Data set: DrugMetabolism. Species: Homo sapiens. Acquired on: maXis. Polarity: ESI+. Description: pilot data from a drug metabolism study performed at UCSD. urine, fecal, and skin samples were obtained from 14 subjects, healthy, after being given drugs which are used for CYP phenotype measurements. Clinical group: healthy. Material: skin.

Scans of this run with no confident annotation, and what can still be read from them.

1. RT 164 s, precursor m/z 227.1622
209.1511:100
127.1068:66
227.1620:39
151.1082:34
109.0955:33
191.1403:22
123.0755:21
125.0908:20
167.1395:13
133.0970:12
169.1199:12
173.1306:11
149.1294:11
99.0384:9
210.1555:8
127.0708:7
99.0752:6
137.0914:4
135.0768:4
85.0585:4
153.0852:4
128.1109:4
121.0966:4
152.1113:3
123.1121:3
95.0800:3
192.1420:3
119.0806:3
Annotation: The ion is C13H23O3+. A better scan would help confirm this. Much of the strong signal is not assigned to this ion.

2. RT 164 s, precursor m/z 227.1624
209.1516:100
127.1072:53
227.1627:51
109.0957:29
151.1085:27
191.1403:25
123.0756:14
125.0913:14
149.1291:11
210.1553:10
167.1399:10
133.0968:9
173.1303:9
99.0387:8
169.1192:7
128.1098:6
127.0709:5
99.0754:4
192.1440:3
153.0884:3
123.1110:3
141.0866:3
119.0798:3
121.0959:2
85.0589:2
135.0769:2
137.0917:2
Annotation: The ion is C13H23O3+. A better scan would help confirm this.

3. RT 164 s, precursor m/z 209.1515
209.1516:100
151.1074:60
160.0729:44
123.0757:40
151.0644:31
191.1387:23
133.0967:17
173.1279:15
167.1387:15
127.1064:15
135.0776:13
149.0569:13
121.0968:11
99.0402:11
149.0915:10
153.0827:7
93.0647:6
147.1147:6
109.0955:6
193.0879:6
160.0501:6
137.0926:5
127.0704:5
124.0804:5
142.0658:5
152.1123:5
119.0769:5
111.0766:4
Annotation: The ion is C13H21O2+. A better scan would help confirm this. Much of the strong signal is not assigned to this ion.
